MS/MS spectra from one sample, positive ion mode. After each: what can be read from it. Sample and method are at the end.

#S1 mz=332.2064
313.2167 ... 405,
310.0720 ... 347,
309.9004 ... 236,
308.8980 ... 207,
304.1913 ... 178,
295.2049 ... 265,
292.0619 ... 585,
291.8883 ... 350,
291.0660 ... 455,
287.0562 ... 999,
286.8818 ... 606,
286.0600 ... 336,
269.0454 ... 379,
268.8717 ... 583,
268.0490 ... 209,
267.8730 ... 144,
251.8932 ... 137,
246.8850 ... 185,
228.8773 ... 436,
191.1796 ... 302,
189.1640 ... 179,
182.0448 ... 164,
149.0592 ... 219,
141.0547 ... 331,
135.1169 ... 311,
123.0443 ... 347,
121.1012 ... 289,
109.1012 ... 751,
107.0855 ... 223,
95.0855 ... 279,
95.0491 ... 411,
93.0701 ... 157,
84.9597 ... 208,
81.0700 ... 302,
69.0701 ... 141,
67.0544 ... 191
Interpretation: Tentative composition C16H30NO6+. This scan alone may not settle the call. Retention 731 s.

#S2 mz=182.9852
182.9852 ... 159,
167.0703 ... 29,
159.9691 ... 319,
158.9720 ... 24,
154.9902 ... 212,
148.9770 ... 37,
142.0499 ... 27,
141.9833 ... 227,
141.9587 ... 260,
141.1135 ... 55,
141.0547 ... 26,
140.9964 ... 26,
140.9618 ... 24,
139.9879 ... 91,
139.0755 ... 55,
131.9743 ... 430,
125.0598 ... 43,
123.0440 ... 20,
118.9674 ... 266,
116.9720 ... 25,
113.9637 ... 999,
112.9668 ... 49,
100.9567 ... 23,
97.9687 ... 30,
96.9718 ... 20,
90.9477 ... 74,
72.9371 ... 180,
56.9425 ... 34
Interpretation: Likely inorganic or metal-containing ion. Retention 732 s.

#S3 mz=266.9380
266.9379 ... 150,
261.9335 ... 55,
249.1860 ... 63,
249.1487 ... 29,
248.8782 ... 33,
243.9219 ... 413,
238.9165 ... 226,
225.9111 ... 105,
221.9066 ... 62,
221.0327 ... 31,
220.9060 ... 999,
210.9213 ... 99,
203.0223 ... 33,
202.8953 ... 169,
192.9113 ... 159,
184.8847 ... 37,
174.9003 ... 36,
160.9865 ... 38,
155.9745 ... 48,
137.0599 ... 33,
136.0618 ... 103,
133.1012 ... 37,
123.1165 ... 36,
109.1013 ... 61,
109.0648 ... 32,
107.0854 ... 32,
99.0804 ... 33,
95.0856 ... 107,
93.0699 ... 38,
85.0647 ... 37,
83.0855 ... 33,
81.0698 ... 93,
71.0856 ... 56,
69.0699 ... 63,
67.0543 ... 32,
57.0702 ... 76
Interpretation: Likely inorganic or metal-containing ion. Retention 732 s.

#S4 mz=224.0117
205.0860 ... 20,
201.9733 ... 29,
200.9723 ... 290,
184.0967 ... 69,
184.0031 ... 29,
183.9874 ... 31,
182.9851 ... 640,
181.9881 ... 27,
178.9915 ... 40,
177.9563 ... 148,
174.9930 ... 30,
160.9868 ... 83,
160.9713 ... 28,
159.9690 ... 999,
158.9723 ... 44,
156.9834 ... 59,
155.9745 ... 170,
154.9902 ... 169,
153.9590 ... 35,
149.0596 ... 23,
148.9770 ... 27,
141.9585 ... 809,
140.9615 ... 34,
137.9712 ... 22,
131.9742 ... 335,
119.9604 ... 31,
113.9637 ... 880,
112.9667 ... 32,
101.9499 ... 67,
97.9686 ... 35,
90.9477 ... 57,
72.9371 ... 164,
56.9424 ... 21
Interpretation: Likely inorganic or metal-containing ion. Retention 733 s.

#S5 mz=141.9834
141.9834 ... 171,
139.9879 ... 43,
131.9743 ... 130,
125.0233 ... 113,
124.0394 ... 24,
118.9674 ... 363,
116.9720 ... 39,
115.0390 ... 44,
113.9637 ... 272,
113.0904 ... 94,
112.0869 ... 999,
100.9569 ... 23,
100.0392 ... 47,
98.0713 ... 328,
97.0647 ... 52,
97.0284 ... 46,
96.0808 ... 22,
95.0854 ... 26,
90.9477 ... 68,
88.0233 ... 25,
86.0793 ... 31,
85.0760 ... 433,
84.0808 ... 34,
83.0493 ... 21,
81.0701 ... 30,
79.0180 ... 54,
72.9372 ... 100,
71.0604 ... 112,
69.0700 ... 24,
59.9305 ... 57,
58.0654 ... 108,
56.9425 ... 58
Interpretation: Likely inorganic or metal-containing ion. This scan alone may not settle the call. Retention 733 s.

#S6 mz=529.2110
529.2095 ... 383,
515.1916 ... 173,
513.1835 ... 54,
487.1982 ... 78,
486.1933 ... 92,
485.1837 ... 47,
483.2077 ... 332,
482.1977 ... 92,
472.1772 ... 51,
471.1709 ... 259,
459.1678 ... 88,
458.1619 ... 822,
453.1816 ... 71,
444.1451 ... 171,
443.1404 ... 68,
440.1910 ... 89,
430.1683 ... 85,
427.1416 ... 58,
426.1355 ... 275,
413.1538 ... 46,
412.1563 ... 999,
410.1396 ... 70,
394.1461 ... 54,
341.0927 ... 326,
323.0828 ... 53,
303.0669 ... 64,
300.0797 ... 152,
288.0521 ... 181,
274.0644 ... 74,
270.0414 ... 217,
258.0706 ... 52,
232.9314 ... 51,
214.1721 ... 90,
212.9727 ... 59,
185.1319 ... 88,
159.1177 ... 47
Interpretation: Formula candidates: C26H33N4O6S+ (score 0.14, explains 85%). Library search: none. Retention 733 s.

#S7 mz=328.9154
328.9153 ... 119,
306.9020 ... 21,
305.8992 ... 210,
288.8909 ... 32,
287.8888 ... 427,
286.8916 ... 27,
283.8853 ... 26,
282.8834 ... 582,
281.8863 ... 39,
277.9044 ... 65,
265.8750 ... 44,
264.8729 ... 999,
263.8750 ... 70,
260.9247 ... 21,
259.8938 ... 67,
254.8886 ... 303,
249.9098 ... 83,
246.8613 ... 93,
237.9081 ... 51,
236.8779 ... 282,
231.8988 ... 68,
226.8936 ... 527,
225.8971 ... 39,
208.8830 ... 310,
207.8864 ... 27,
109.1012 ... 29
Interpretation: Likely inorganic or metal-containing ion. Retention 734 s.

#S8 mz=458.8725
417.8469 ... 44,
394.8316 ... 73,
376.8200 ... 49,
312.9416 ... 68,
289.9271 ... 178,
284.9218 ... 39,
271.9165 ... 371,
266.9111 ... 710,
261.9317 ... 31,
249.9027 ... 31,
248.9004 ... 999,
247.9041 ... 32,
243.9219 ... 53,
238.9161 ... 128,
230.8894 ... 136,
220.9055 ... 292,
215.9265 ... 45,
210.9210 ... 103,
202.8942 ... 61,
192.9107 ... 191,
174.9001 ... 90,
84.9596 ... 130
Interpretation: Likely inorganic or metal-containing ion. Retention 736 s.

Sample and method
Source: Alternaria
Instrument: Q Exactive
This injection: method: C18 reverse phase, positive ESI, Q Exactive; extract: ethyl acetate; time: 3 weeks; material: fungal culture extract
Dataset: Chemical and Genetic Fungal Diversity
Accession: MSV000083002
